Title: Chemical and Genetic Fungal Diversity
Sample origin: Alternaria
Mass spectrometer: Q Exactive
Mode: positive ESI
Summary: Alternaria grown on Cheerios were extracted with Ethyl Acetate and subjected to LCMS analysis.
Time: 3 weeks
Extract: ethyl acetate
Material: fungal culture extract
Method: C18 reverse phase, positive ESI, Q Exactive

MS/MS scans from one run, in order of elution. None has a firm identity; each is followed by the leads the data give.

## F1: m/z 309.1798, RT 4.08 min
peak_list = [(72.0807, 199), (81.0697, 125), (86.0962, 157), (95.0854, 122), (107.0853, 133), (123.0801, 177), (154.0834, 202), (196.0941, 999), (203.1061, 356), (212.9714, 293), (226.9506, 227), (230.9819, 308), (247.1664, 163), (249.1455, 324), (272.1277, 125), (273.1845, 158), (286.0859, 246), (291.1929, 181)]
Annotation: Low-mass fragments fit 123.0801 C8H11O+, 107.0853 C8H11+, 95.0854 C7H11+, 86.0962 C5H12N+, 81.0697 C6H9+, 72.0807 C4H10N+.

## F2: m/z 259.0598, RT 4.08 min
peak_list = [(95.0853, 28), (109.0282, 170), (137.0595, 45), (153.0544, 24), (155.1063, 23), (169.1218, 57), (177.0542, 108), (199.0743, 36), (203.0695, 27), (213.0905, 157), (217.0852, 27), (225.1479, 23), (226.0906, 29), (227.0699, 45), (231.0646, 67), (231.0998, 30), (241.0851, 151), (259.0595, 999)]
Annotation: The ion is C14H11O5+. This scan alone may not settle the call.

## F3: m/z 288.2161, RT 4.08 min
peak_list = [(69.0698, 61, "C5H9+"), (86.0962, 999, "C5H12N+"), (87.0995, 77), (93.0697, 65, "C7H9+"), (113.0594, 213, "C6H9O2+"), (128.1067, 703, "C7H14NO+"), (129.1103, 76), (132.1016, 339, "C6H14NO2+"), (133.1003, 67, "C10H13+"), (147.1165, 56, "C11H15+"), (156.1016, 180, "C8H14NO2+"), (169.1219, 184, "C10H17O2+"), (225.1478, 126, "C13H21O3+ loss of C2H9NO"), (233.1530, 61), (243.0648, 66), (243.1578, 66, "C13H23O4+ loss of C2H7N"), (251.1635, 72), (271.0595, 347)]
Annotation: Ion formula probably C15H30NO4+.

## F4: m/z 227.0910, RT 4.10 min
peak_list = [(93.0697, 345, "C7H9+"), (95.0853, 383, "C7H11+"), (97.0647, 239, "C6H9O+"), (107.0853, 303, "C8H11+"), (109.0282, 281, "C6H5O2+"), (121.0281, 325, "C7H5O2+"), (121.1009, 271, "C9H13+"), (125.0595, 262, "C7H9O2+"), (135.1165, 708), (139.0386, 290, "C7H7O3+ loss of C4H8O2"), (145.1008, 324), (153.0543, 521, "C8H9O3+ loss of C3H6O2"), (154.0491, 250), (163.1113, 999), (167.0698, 620, "C9H11O3+ loss of C2H4O2"), (177.0542, 412, "C10H9O3+ loss of CH6O2"), (209.1165, 424), (214.1068, 257)]
Annotation: Likely formula C11H14O5 ([M+H]+, ion C11H15O5+).

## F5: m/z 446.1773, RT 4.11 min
peak_list = [(121.0280, 35), (151.0386, 71, "C8H7O3+"), (217.0466, 71, "C10H10NaO4+"), (220.0939, 999, "C10H15NNaO3+"), (221.0972, 67), (249.0727, 410, "C11H14NaO5+"), (404.1667, 49, "C19H27NNaO7+ loss of C2H2O"), (414.1511, 71, "C20H25NNaO7+ loss of CH4O"), (446.1774, 555, "precursor")]
Annotation: Likely formula C21H29NO8 ([M+Na]+, ion C21H29NNaO8+). This ion alone may not settle the call.

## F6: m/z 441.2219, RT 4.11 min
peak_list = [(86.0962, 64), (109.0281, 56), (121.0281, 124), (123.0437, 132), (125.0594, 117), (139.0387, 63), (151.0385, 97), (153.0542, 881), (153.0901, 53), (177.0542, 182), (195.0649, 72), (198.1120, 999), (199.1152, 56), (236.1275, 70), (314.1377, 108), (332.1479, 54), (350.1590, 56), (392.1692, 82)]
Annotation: Formula candidates: C21H33N2O8+ (97% of fragment height). If C21H33N2O8+: fragment formulas: 392.1692 C20H26NO7+, 350.1590 C18H24NO6+, 332.1479 C18H22NO5+, 314.1377 C18H20NO4+, 236.1275 C13H18NO3+, 198.1120 C10H16NO3+, 195.0649 C10H11O4+, 177.0542 C10H9O3+, 153.0901 C9H13O2+, 153.0542 C8H9O3+, 151.0385 C8H7O3+, 139.0387 C7H7O3+, 125.0594 C7H9O2+, 123.0437 C7H7O2+, 121.0281 C7H5O2+, 109.0281 C6H5O2+, 86.0962 C5H12N+.

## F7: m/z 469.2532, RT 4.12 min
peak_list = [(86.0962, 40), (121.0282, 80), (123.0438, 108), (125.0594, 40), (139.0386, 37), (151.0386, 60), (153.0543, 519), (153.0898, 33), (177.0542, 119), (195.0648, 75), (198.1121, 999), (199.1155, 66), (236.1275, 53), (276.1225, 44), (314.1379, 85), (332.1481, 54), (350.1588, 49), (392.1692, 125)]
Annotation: Low-mass fragments fit 153.0543 C8H9O3+, 123.0438 C7H7O2+.

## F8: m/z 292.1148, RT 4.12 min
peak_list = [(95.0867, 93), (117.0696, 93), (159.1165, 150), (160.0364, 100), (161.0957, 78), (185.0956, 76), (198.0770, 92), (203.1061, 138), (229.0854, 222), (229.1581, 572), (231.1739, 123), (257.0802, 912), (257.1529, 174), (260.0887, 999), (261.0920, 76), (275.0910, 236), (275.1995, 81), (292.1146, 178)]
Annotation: Likely formula C13H19NO5 ([M+Na]+, ion C13H19NNaO5+).

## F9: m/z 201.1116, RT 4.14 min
peak_list = [(57.0690, 192, "C4H9+"), (71.0480, 331, "C4H7O+"), (72.0514, 171), (79.0531, 204, "C6H7+"), (93.0697, 235, "C7H9+"), (95.0853, 178, "C7H11+"), (109.1009, 213, "C8H13+ loss of C2H4O4"), (119.0852, 267, "C9H11+ loss of CH6O4"), (137.0957, 282, "C9H13O+ loss of CH2O2 + H2O"), (147.0801, 256, "C10H11O+ loss of 3 H2O"), (148.0514, 263), (154.0941, 160), (155.0962, 202), (157.0576, 461), (158.0522, 248), (165.0906, 999, "C10H13O2+ loss of 2 H2O"), (183.1022, 641), (201.1138, 264, "precursor")]
Annotation: Likely formula C10H16O4 ([M+H]+, ion C10H17O4+).

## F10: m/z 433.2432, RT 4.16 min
peak_list = [(58.0653, 999, "C3H8N+"), (115.0863, 156, "C5H11N2O+"), (132.0805, 131, "C9H10N+"), (134.0961, 132, "C9H12N+"), (141.0655, 166, "C6H9N2O2+"), (143.0811, 156, "C6H11N2O2+"), (160.0752, 860, "C10H10NO+"), (169.0603, 233, "C7H9N2O3+"), (171.1487, 209, "C9H19N2O+"), (199.1436, 209, "C10H19N2O2+"), (210.1596, 133, "C11H20N3O+"), (214.1181, 475, "C9H16N3O3+"), (217.0967, 175, "C12H13N2O2+"), (224.1389, 135, "C11H18N3O2+"), (238.1543, 365, "C12H20N3O2+"), (302.1490, 125, "C16H20N3O3+"), (312.1702, 123, "C18H22N3O2+"), (415.2330, 220, "C22H31N4O4+ loss of H2O")]
Annotation: Tentatively CC(C)CC1NC(=O)C(C)N(C)C(=O)CNC(=O)C(C(O)c2ccccc2)N(C)C1=O or a related isomer (C22H32N4O5, [M+H]+). Class: Carboxylic acids and derivatives.
Possible structures for C22H32N4O5 [M+H]+ (probability): 66% CC(C)CC1NC(=O)C(C)N(C)C(=O)CNC(=O)C(C(O)c2ccccc2)N(C)C1=O | 34% not listed

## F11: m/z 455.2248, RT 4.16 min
peak_list = [(86.0962, 13), (250.1515, 11), (292.1263, 13), (306.1416, 20, "C13H21N3NaO4+"), (313.1624, 112, "C15H22N4NaO2+"), (314.1664, 11), (321.1886, 46, "C14H26N4NaO3+"), (331.1729, 153, "C15H24N4NaO3+"), (332.1765, 18), (349.1835, 351, "C15H26N4NaO4+"), (350.1862, 37), (455.2249, 999, "precursor")]
Annotation: Tentatively CC(C)CC1NC(=O)C(C)N(C)C(=O)CNC(=O)C(C(O)c2ccccc2)N(C)C1=O or a related isomer (C22H32N4O5, [M+Na]+).
Possible structures for C22H32N4O5 [M+Na]+ (probability): 52% CC(C)CC1NC(=O)C(C)N(C)C(=O)CNC(=O)C(C(O)c2ccccc2)N(C)C1=O | 48% not listed

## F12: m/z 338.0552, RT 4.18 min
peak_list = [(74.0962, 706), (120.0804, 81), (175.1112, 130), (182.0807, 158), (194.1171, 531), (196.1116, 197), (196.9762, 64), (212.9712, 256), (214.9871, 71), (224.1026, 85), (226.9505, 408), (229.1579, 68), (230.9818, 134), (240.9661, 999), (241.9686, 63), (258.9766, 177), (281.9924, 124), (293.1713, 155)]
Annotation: Likely inorganic or metal-containing ion. This scan alone may not settle the call.

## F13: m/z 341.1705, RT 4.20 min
peak_list = [(79.0540, 257, "C6H7+"), (84.0806, 235, "C5H10N+"), (93.0696, 395, "C7H9+"), (95.0489, 306, "C6H7O+"), (95.0853, 415, "C7H11+"), (100.0754, 607, "C5H10NO+"), (105.0696, 462, "C8H9+"), (107.0853, 237, "C8H11+"), (119.0489, 713, "C8H7O+"), (123.0801, 619, "C8H11O+"), (133.0644, 378, "C9H9O+"), (168.1015, 597, "C9H14NO2+"), (267.1697, 770, "C14H23N2O3+ loss of C2H2O3"), (278.0493, 999), (295.1648, 605, "C15H23N2O4+ loss of CH2O2"), (313.1754, 712, "C15H25N2O5+ loss of CO"), (319.0759, 500), (341.1717, 835, "precursor")]
Annotation: Likely formula C16H24N2O6 ([M+H]+, ion C16H25N2O6+). This scan alone may not settle the call.

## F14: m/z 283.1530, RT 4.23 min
peak_list = [(139.0387, 999, "C7H7O3+"), (139.0750, 535, "C8H11O2+"), (167.0699, 375, "C9H11O3+"), (173.0593, 317), (177.0889, 337), (179.0521, 462), (189.0905, 398, "C12H13O2+ loss of C3H10O3"), (205.0855, 327, "C12H13O3+ loss of C3H10O2"), (207.1009, 613, "C12H15O3+ loss of C3H8O2"), (209.1167, 455, "C12H17O3+ loss of C3H6O2"), (221.1166, 589, "C13H17O3+ loss of C2H6O2"), (223.0959, 736, "C12H15O4+ loss of C3H8O"), (237.1111, 423, "C13H17O4+ loss of C2H6O"), (238.1191, 358, "C13H18O4+•"), (239.1267, 315, "C13H19O4+ loss of C2H4O"), (242.0757, 433), (251.1272, 548, "C14H19O4+ loss of CH4O"), (283.1544, 549, "precursor")]
Annotation: Ion formula probably C15H23O5+.

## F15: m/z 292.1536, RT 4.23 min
peak_list = [(95.0853, 128, "C7H11+"), (97.0646, 49, "C6H9O+"), (154.0858, 117, "C8H12NO2+"), (180.0649, 50, "C9H10NO3+"), (198.0757, 999, "C9H12NO4+ loss of C7H10"), (199.0788, 55), (219.0647, 75, "C12H11O4+ loss of C4H11N"), (229.0857, 87, "C14H13O3+ loss of C2H9NO"), (232.0965, 72, "C13H14NO3+ loss of C3H8O"), (232.1320, 62, "C14H18NO2+ loss of C2H4O2"), (248.1274, 170, "C14H18NO3+ loss of C2H4O"), (256.0679, 50), (257.0802, 369), (273.0755, 57), (274.0791, 82), (274.1429, 220, "C16H20NO3+ loss of H2O"), (275.0909, 157), (292.1537, 743, "precursor")]
Annotation: Likely formula C16H21NO4 ([M+H]+, ion C16H22NO4+).

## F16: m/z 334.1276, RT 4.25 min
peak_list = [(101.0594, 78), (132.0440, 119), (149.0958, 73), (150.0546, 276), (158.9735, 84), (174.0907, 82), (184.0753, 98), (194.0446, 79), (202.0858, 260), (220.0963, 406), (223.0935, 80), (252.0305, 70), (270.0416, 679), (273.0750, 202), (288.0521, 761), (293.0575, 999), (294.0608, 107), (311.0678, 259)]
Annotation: Likely formula C17H19NO6 ([M+H]+, ion C17H20NO6+). Much of the strong signal is not assigned to this ion.

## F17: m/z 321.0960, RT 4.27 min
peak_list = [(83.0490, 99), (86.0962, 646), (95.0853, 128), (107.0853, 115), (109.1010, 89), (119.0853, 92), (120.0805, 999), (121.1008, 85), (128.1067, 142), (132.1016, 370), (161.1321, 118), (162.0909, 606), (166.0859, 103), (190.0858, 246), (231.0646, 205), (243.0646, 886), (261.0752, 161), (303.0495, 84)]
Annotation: Losses from the precursor: C2H4O2 to 261.0752. Low-mass fragments fit 132.1016 C6H14NO2+, 128.1067 C7H14NO+, 121.1008 C9H13+, 120.0805 C8H10N+, 119.0853 C9H11+, 109.1010 C8H13+, 107.0853 C8H11+, 95.0853 C7H11+, 86.0962 C5H12N+, 83.0490 C5H7O+.

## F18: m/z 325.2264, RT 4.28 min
peak_list = [(59.0493, 73, "C3H7O+"), (62.0601, 39), (74.0963, 95, "C4H12N+"), (84.0806, 118, "C5H10N+"), (86.0962, 999, "C5H12N+"), (91.0540, 546, "C7H7+ benzyl/tropylium"), (95.0489, 42, "C6H7O+"), (99.0438, 97), (117.0696, 42, "C9H9+"), (145.0644, 61, "C10H9O+"), (173.0593, 603), (175.0748, 50), (177.0540, 39), (179.0696, 47), (193.0854, 42), (203.0697, 65), (233.1642, 416, "C14H21N2O+ loss of C7H8"), (325.2269, 525, "precursor")]
Annotation: Likely Denatonium, CC[N+](CC)(CC(=O)Nc1c(C)cccc1C)Cc1ccccc1 (C21H29N2O, [M]+).
Possible structures for C21H29N2O [M]+ (probability): 85% Denatonium, CC[N+](CC)(CC(=O)Nc1c(C)cccc1C)Cc1ccccc1 | 15% not listed

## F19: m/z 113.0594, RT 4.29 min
peak_list = [(57.0336, 21), (67.0542, 77, "C5H7+ loss of CH2O2"), (68.0495, 28), (69.0334, 660, "C4H5O+ loss of C2H4O"), (69.0698, 35, "C5H9+ loss of CO2"), (70.0286, 44), (70.0650, 47), (71.0491, 38, "C4H7O+ loss of C2H2O"), (79.0540, 44), (85.0282, 70, "C4H5O2+ loss of C2H4"), (95.0489, 41, "C6H7O+ loss of H2O"), (96.0077, 31), (96.0805, 111), (113.0594, 999, "precursor")]
Annotation: [M+H-H2O]+ of C6H10O3; best candidate, uncertain: (Hydroxyethyl)methacrylate, C=C(C)C(=O)OCCO.
Possible structures for C6H10O3 [M+H-H2O]+ (probability): 66% (Hydroxyethyl)methacrylate, C=C(C)C(=O)OCCO | 34% not listed

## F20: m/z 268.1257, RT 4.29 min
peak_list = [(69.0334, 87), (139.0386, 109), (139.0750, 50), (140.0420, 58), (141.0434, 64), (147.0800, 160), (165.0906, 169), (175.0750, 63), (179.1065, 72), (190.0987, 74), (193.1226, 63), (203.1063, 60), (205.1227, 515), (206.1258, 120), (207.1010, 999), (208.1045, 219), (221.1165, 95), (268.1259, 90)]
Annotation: Low-mass fragments fit 69.0334 C4H5O+.

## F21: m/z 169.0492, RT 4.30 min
peak_list = [(67.0542, 54, "C5H7+"), (79.0541, 175, "C6H7+ loss of C2H2O4"), (81.0697, 75, "C6H9+ loss of C2O4"), (93.0697, 57), (95.0489, 80, "C6H7O+ loss of C2H2O3"), (95.0853, 59), (105.0697, 55), (107.0852, 81), (109.0281, 90, "C6H5O2+ loss of C2H4O2"), (109.0645, 57), (109.1009, 135), (122.0961, 110), (123.0437, 271, "C7H7O2+ loss of CH2O2"), (123.0801, 73), (133.1009, 223), (151.0386, 123, "C8H7O3+ loss of H2O"), (151.1114, 165), (169.0491, 999, "precursor")]
Annotation: Likely formula C8H8O4 ([M+H]+, ion C8H9O4+).
Possible structures for C8H8O4 [M+H]+ (probability): 9% Norcantharidin, O=C1OC(=O)C2C3CCC(O3)C12 | 4% 5,7,9-trioxatricyclo[6.3.0.02,6]undec-10-en-4-one, O=C1CC2C(O1)OC1OC=CC12 | 87% not listed

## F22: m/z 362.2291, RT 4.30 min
peak_list = [(81.0697, 8), (120.0804, 11, "C8H10N+"), (178.0835, 13, "C8H13NNaO2+"), (191.0814, 7), (259.1445, 10), (260.1616, 8), (270.0569, 9), (276.1562, 232, "C14H23NNaO3+ loss of C5H10O"), (277.1594, 20), (278.1718, 30, "C14H25NNaO3+ loss of C5H8O"), (285.0208, 19), (298.0527, 13), (303.0299, 8), (326.0469, 35), (344.0576, 85), (344.2193, 24, "C19H31NNaO3+ loss of H2O"), (345.0615, 11), (362.2291, 999, "precursor")]
Annotation: Likely formula C19H33NO4 ([M+Na]+, ion C19H33NNaO4+). This scan alone may not settle the call.

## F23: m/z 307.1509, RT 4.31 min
peak_list = [(83.0490, 193, "C5H7O+"), (86.0598, 291), (97.0646, 430, "C6H9O+"), (139.0387, 739, "C7H7O3+"), (149.0938, 109, "C8H14NaO+"), (159.0800, 117, "C11H11O+"), (191.1060, 81, "C12H15O2+"), (193.0832, 263, "C9H14NaO3+"), (203.1062, 470, "C13H15O2+"), (204.1098, 122), (217.1219, 225, "C14H17O2+ loss of CH7NaO3"), (245.1504, 195, "C14H22NaO2+ loss of CH2O3"), (247.0958, 221), (265.1064, 698), (266.1096, 222), (289.1403, 622, "C15H22NaO4+ loss of H2O"), (289.1781, 97), (307.1510, 999, "precursor")]
Annotation: Ion formula probably C15H24NaO5+. This ion alone may not settle the call.

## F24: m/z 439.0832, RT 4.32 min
peak_list = [(198.0544, 51), (199.0859, 45), (211.0859, 146), (255.0754, 30), (261.0903, 70, "C18H13O2+"), (265.1331, 132), (271.0747, 34), (289.0852, 394, "C19H13O3+"), (290.0882, 44), (299.0695, 134, "C20H11O3+"), (317.0799, 999, "C20H13O4+"), (318.0836, 155), (327.0955, 31), (349.0517, 36), (366.1072, 47), (375.0678, 46, "C22H15O4S+ loss of CH2O2 + H2O")]
Annotation: Ion formula probably C23H19O7S+.

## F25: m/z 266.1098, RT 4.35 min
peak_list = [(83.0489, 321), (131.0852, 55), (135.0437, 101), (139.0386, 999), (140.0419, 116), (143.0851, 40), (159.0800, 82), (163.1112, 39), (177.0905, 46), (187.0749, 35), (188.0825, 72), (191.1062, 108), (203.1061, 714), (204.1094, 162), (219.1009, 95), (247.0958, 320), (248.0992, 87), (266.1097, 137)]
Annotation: Ion formula probably C14H17O5+. What was isolated is the M+1 isotope of that ion.
